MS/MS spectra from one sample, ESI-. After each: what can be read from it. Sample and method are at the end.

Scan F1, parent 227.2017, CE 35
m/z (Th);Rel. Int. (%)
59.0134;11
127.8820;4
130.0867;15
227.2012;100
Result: Likely formula C14H28O2 ([M-H]-, ion C14H27O2-). Retention time: 241 s.

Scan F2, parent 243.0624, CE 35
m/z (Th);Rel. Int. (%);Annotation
59.0135;100;C2H3O2-
72.8870;3;
72.9852;2;
92.9275;6;
94.9245;4;
98.9215;2;
110.0241;6;C5H4NO2-
111.0194;4;C4H3N2O2-
140.0351;4;
144.1921;3;
153.0302;48;C6H5N2O3-
165.1819;2;
183.0407;2;
194.8911;3;
Result: Tentatively Pseudouridine, O=c1[nH]cc(C2OC(CO)C(O)C2O)c(=O)[nH]1 (C9H12N2O6, [M-H]-). (p = 0.60). Retention time: 242 s.
Ranked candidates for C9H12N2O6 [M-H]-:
- Pseudouridine, O=c1[nH]cc(C2OC(CO)C(O)C2O)c(=O)[nH]1 (0.60)
- O=c1cc(C2OC(CO)C(O)C2O)[nH]c(=O)[nH]1 (0.04)
- something else (0.36)

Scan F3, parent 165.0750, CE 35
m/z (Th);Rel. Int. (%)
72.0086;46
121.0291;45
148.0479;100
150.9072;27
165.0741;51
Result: The ion is C9H10NO2-. The selected precursor is its M+1 isotope peak. The spectrum may be mixed. Retention time: 242 s.

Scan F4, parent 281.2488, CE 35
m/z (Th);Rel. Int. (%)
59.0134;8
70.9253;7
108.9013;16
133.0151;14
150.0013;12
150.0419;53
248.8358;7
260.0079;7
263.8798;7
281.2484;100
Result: Ion formula probably C18H33O2-. Retention time: 242 s.

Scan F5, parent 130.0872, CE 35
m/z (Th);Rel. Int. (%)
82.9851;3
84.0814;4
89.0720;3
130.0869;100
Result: The ion is C6H12NO2-. Retention time: 243 s.

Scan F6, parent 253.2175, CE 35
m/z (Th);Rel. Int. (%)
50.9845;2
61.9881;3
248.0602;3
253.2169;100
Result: Ion formula probably C16H29O2-. Retention time: 243 s.

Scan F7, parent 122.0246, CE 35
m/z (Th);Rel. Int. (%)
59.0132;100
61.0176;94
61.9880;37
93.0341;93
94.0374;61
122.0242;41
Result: The ion is C6H4NO2-. A better scan would help confirm this. Retention time: 243 s.

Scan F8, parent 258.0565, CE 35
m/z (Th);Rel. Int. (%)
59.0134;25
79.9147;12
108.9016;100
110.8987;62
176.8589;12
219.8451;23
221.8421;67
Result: The ion is C8H15ClNO6-. The selected precursor is its M+2 isotope peak. Retention time: 244 s.

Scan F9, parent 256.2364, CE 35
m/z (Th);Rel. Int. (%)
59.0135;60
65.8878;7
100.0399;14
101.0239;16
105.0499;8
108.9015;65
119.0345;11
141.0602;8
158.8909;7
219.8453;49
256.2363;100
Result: The ion is C16H31O2-. The selected precursor is its M+1 isotope peak. The spectrum may be mixed. Retention time: 244 s.

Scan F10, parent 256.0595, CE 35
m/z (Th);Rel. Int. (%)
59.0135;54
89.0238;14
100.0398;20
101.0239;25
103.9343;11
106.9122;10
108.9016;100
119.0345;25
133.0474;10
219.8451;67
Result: Likely formula C8H15NO6 ([M+Cl]-, ion C8H15ClNO6-). Retention time: 245 s.

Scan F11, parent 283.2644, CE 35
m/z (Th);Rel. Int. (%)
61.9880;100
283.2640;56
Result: Ion formula probably C18H35O2-. Some main peaks are unassigned, so the spectrum may be mixed. Retention time: 245 s.

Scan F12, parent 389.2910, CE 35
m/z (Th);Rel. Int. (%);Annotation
59.0135;100;C2H3O2-
92.9277;3;
108.9015;2;
150.0415;5;
204.0525;10;
282.0835;10;
336.0947;5;
378.9651;2;
Result: Ion formula probably C21H41O6-. (p = 0.62). Retention time: 245 s.

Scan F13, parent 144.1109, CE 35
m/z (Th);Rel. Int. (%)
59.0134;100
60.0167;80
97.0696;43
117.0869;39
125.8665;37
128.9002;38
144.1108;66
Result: The ion is C8H15O2-. The selected precursor is its M+1 isotope peak. Retention time: 246 s.

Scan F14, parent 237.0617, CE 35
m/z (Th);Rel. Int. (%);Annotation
52.0649;6;
59.0134;12;C2H3O2-
87.0084;100;C3H3O3-
90.0975;7;
115.0097;7;
193.9914;7;
Result: Likely formula C8H14O8 ([M-H]-, ion C8H13O8-). (p = 0.81). Retention time: 246 s.
Ranked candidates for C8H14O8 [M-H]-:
- 3-Deoxy-manno-oct-2-ulosonic acid, O=C(O)C1(O)CC(O)C(O)C(C(O)CO)O1 (0.30)
- O=C(O)C(=O)CC(O)C(O)C(O)C(O)CO (0.22)
- CC(=O)OOC(C=O)C(O)C(O)C(O)CO (0.11)
- something else (0.37)

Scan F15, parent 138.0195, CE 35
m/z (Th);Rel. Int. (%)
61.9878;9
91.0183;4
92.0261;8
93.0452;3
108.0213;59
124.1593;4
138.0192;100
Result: The ion is C6H4NO3-. Retention time: 247 s.

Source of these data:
Organism or sample type: Vibrio cholerae
Acquired on: Thermo Fusion Orbitrap
Run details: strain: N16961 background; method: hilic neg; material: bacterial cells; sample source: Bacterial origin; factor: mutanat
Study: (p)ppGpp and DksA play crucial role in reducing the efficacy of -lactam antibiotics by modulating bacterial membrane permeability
